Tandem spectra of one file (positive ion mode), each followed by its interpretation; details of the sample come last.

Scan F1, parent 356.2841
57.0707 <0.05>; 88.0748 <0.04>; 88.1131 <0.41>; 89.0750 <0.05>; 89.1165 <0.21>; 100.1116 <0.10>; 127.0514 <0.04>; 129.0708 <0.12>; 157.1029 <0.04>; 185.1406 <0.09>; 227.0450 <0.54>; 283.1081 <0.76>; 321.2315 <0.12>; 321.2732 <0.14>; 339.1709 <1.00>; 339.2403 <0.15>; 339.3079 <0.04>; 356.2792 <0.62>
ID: Small ions: 129.0708 C10H9+, 100.1116 C6H14N+, 88.1131 C5H14N+. Retention time: 1.1 min.

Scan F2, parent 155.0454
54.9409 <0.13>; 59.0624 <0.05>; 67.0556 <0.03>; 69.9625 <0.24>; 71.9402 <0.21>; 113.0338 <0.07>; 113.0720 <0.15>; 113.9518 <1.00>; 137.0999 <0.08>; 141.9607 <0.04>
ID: Reads as inorganic or metal-containing ion. Retention time: 1.0 min.

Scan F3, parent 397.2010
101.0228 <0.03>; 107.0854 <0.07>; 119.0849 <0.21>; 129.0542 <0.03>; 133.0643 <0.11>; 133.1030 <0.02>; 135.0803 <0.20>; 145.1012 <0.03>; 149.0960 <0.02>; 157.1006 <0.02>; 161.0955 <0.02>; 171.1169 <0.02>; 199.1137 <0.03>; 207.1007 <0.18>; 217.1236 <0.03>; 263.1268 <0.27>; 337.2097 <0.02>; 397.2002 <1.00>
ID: Tentative composition C24H29O5+. Retention time: 1.1 min.
Chance of each structure for C24H30O6 [M+H-H2O]+: 0.10 Dimethyldibenzylidene sorbitol, Cc1ccc(C2OC3COC(c4ccc(C)c(C)c4)OC3C(C(O)CO)O2)cc1C; 0.03 Cc1cc(C)cc(C2OC3COC(c4cc(C)cc(C)c4)OC3C(C(O)CO)O2)c1; 0.87 other
Peak assignments: 101.0228 C4H5O3+; 107.0854 C8H11+; 119.0849 C9H11+; 129.0542 C6H9O3+; 133.0643 C9H9O+; 135.0803 C9H11O+; 145.1012 C11H13+; 149.0960 C10H13O+; 157.1006 C12H13+; 161.0955 C11H13O+; 171.1169 C13H15+; 207.1007 C12H15O3+ (loss of C12H14O2); 217.1236 C14H17O2+ (loss of C10H12O3); 263.1268 C15H19O4+ (loss of C9H10O); 397.2002 C24H29O5+ (precursor)

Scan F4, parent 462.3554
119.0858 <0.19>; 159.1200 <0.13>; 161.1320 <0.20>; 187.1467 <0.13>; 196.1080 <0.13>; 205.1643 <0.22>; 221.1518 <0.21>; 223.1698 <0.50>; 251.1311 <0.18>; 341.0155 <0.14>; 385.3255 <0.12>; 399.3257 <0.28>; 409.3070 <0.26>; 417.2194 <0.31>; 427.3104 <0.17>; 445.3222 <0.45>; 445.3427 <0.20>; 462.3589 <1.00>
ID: Tentative composition C28H48NO4+. A better scan would help confirm this. Retention time: 1.1 min.

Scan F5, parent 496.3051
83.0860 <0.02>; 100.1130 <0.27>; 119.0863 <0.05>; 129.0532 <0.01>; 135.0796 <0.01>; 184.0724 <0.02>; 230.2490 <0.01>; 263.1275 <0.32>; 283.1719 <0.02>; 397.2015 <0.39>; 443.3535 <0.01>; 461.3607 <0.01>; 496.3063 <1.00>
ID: Candidate ion formulas, none certain: C30H42NO5+ (score 0.53, explains 77%). Under C30H42NO5+: peaks explained: 397.2015 C24H29O5+, 283.1719 C19H23O2+, 263.1275 C15H19O4+, 119.0863 C9H11+, 100.1130 C6H14N+. Retention time: 1.1 min.

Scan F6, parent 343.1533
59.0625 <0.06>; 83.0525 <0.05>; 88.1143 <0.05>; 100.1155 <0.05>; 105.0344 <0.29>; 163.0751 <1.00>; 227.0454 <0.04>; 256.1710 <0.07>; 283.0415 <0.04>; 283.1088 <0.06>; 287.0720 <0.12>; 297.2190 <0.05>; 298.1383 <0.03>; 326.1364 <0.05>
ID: Tentatively Di(propylene glycol) dibenzoate, CC(COCC(C)OC(=O)c1ccccc1)OC(=O)c1ccccc1 (C20H22O5, [M+H]+). Likely class: Benzene and substituted derivatives. A better scan would help confirm this. Retention time: 1.0 min.
Chance of each structure for C20H22O5 [M+H]+: 0.64 Di(propylene glycol) dibenzoate, CC(COCC(C)OC(=O)c1ccccc1)OC(=O)c1ccccc1; 0.08 2-(2-benzoyloxypropoxy)propyl benzoate, CC(COC(=O)c1ccccc1)OCC(C)OC(=O)c1ccccc1; 0.07 3-(3-benzoyloxypropoxy)propyl benzoate, O=C(OCCCOCCCOC(=O)c1ccccc1)c1ccccc1; 0.07 2-(1-benzoyloxypropan-2-yloxy)propyl benzoate, CC(COC(=O)c1ccccc1)OC(C)COC(=O)c1ccccc1; 0.14 other
Peak assignments: 105.0344 C7H5O+; 163.0751 C10H11O2+ (loss of C10H12O3)

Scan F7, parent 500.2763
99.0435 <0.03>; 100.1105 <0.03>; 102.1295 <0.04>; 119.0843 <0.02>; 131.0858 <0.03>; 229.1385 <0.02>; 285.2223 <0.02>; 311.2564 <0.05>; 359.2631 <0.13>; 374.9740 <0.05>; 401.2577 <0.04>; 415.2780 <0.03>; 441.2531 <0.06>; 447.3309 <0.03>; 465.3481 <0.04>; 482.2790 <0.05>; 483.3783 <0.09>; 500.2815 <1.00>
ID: The ion is C25H43NO7P+. A better scan would help confirm this. Retention time: 1.1 min.

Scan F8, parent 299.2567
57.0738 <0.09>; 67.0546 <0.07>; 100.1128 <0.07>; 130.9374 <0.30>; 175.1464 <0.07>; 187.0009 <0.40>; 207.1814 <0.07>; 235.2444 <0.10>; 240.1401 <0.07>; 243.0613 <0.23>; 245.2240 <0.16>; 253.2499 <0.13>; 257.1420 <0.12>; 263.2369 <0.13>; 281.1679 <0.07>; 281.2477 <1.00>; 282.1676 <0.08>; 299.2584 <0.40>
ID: The ion is C18H35O3+. A better scan would help confirm this. Retention time: 1.1 min.

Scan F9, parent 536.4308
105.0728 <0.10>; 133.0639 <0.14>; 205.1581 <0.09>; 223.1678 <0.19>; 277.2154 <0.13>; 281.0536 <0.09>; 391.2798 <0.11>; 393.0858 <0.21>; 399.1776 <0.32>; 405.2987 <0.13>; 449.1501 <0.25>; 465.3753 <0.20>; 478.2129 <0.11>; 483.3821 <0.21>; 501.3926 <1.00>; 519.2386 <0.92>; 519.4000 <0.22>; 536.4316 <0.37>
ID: Tentative composition C32H58NO5+. A better scan would help confirm this. Retention time: 1.1 min.

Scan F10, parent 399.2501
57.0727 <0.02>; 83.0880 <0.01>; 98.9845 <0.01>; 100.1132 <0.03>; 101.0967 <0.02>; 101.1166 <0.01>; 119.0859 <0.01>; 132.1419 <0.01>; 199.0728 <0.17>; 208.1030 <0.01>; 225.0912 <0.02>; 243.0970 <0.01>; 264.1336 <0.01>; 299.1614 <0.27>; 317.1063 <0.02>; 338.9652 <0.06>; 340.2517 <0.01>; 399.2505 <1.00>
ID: [M+H]+ of C18H39O7P, probably Tri(butoxyethyl)phosphate, CCCCOCCOP(=O)(OCCOCCCC)OCCOCCCC. Likely class: Organic phosphoric acids and derivatives. Retention time: 1.1 min.
Chance of each structure for C18H39O7P [M+H]+: 0.74 Tri(butoxyethyl)phosphate, CCCCOCCOP(=O)(OCCOCCCC)OCCOCCCC; 0.26 other
Peak assignments: 98.9845 H4O4P+; 101.0967 C6H13O+ (*CCOCCCC); 199.0728 C6H16O5P+; 299.1614 C12H28O6P+ (*OP(=O)(OCCOCCCC)OCCOCCCC); 399.2505 C18H40O7P+ (precursor)

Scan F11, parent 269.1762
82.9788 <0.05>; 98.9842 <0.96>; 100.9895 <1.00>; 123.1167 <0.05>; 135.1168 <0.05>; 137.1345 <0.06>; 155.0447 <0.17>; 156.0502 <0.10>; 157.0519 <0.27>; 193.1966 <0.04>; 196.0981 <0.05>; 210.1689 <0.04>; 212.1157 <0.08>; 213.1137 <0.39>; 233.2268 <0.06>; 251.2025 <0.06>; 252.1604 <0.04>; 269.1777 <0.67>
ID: Losses from the precursor: C4H8 to 213.1137. Small ions: 135.1168 C10H15+, 123.1167 C9H15+. Retention time: 1.1 min.

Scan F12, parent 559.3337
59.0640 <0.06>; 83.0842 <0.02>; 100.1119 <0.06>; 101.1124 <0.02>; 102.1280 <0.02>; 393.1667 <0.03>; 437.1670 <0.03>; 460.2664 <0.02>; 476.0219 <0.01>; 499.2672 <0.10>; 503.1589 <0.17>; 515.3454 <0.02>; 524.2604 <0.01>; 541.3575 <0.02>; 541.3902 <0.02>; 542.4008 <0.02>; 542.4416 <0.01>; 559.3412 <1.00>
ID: Small ions: 102.1280 C6H16N+, 100.1119 C6H14N+. Retention time: 0.9 min.

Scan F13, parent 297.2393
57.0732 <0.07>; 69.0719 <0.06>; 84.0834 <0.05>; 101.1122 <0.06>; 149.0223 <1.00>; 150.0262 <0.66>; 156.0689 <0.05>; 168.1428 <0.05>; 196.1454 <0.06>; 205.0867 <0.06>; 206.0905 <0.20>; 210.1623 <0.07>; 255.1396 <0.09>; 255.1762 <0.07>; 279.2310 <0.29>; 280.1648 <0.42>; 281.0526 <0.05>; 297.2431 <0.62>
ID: Tentative composition C18H33O3+. This spectrum alone may not be enough to confirm it. Retention time: 1.1 min.

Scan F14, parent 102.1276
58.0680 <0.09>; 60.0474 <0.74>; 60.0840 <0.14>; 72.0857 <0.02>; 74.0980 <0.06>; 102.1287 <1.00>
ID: Tentative composition C6H16N+. Retention time: 1.0 min.

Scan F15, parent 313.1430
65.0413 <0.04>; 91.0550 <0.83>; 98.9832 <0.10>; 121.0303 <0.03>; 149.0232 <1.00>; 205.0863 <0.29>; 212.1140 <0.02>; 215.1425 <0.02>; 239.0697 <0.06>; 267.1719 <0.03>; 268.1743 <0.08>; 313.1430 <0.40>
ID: [M+H]+ of C19H20O4; probably Benzyl butyl phthalate, CCCCOC(=O)c1ccccc1C(=O)OCc1ccccc1 or a near isomer. Likely class: Benzene and substituted derivatives. Retention time: 1.0 min.
Chance of each structure for C19H20O4 [M+H]+: 0.45 Benzyl butyl phthalate, CCCCOC(=O)c1ccccc1C(=O)OCc1ccccc1; 0.55 other
Peak assignments: 91.0550 C7H7+; 149.0232 C8H5O3+ (loss of C11H16O); 205.0863 C12H13O3+ (loss of C7H8O); 239.0697 C15H11O3+ (loss of C4H10O); 313.1430 C19H21O4+ (precursor)

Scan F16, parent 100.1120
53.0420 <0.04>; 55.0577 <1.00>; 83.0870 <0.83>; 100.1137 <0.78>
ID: The ion is C6H14N+. Retention time: 1.1 min.

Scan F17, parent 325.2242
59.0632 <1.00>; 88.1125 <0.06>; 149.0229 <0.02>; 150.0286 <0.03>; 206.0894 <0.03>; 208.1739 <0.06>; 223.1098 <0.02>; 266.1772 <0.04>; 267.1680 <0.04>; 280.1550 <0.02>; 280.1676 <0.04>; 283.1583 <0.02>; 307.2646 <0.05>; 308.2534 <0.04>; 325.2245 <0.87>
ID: Tentative composition C14H34N2O4P+. This ion alone may not settle the call. Retention time: 1.1 min.

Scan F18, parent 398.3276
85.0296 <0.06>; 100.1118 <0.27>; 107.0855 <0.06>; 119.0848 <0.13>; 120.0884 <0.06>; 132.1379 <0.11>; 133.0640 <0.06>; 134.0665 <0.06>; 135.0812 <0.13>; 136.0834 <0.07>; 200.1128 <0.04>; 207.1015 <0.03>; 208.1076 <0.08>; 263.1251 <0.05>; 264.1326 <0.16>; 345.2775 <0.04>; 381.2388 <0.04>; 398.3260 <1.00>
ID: Tentative composition C23H44NO4+. Retention time: 1.1 min.
Peak assignments: 85.0296 C4H5O2+; 100.1118 C6H14N+; 107.0855 C8H11+; 119.0848 C9H11+; 132.1379 C7H18NO+; 133.0640 C9H9O+; 135.0812 C9H11O+; 207.1015 C12H15O3+ (loss of C11H29NO); 345.2775 C23H37O2+ (loss of 2 H2O + NH3); 398.3260 C23H44NO4+ (precursor)

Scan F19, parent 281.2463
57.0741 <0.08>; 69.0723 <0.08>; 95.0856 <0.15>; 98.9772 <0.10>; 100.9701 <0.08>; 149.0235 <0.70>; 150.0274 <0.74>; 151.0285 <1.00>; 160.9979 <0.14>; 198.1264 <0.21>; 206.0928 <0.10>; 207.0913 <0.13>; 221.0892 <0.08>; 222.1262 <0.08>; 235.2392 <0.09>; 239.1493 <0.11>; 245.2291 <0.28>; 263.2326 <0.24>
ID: Tentative composition C18H33O2+. A better scan would help confirm this. Much of the strong signal is not assigned to this ion. Retention time: 1.1 min.

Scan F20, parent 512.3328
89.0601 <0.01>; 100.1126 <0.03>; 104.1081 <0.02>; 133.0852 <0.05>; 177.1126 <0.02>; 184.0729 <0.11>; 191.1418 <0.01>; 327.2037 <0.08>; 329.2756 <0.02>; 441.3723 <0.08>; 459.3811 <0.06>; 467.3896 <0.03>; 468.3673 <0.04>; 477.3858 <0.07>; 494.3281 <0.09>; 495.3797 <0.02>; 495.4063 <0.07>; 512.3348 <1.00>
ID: A weak lead: LPC 16:0;O, C24H50NO8P, [M+H]+. Retention time: 1.1 min.

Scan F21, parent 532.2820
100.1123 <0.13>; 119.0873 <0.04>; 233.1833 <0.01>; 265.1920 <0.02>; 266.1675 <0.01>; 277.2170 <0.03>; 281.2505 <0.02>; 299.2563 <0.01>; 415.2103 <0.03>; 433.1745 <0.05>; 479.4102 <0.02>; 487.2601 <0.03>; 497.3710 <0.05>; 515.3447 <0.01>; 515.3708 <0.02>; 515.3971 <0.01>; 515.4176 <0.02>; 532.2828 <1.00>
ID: Losses from the precursor: CH3NO to 487.2601. Small ions: 100.1123 C6H14N+. Retention time: 1.0 min.

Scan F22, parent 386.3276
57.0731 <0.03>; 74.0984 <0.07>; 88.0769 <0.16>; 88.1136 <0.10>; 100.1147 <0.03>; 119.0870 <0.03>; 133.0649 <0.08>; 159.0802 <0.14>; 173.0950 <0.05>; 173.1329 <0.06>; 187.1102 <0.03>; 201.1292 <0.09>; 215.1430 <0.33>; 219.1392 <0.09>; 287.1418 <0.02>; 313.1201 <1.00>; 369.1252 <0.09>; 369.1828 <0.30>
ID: Small ions: 173.1329 C13H17+, 88.0769 C4H10NO+. Retention time: 1.0 min.

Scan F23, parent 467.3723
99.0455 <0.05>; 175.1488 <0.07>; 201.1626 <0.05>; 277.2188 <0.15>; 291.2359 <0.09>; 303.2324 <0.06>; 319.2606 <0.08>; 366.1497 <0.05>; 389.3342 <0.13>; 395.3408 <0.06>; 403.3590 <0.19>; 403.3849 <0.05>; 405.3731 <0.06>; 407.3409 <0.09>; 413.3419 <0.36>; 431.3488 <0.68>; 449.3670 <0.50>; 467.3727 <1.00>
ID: Tentative composition C28H51O5+. A better scan would help confirm this. Retention time: 1.1 min.
Peak assignments: 99.0455 C5H7O2+; 175.1488 C13H19+; 201.1626 C15H21+; 277.2188 C18H29O2+ (loss of C10H22O3); 403.3590 C27H47O2+ (loss of CH2O2 + H2O); 405.3731 C27H49O2+ (loss of CH2O3); 413.3419 C28H45O2+ (loss of 3 H2O); 431.3488 C28H47O3+ (loss of 2 H2O); 467.3727 C28H51O5+ (precursor)

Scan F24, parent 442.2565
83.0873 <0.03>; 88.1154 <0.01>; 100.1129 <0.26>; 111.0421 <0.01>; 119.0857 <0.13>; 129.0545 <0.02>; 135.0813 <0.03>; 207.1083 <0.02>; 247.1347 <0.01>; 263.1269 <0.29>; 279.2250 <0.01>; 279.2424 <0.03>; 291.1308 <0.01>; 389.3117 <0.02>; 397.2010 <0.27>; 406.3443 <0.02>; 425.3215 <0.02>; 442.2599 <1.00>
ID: Losses from the precursor: C2H7N to 397.2010. Small ions: 119.0857 C9H11+, 100.1129 C6H14N+. Retention time: 1.0 min.

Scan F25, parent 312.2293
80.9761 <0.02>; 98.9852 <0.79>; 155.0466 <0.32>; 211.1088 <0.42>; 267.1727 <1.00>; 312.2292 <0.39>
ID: C14H35NO4P+; most likely C14H31O4P as [M+NH4]+. No structure assigned. Likely class: Organic phosphoric acids and derivatives. Retention time: 1.1 min.
Chance of each structure for C14H31O4P [M+NH4]+: 0.11 dibutyl hexyl phosphate, CCCCCCOP(=O)(OCCCC)OCCCC; 0.04 butyl ethyl octyl phosphate, CCCCCCCCOP(=O)(OCC)OCCCC; 0.85 other
Peak assignments: 98.9852 H4O4P+; 155.0466 C4H12O4P+ (loss of C10H23N); 211.1088 C8H20O4P+ (loss of C6H15N); 267.1727 C12H28O4P+ (loss of C2H7N); 312.2292 C14H35NO4P+ (precursor)

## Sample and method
Organism: Homo sapiens
Material: plasma
Treatment: rest
Clinical group: healthy control
Method: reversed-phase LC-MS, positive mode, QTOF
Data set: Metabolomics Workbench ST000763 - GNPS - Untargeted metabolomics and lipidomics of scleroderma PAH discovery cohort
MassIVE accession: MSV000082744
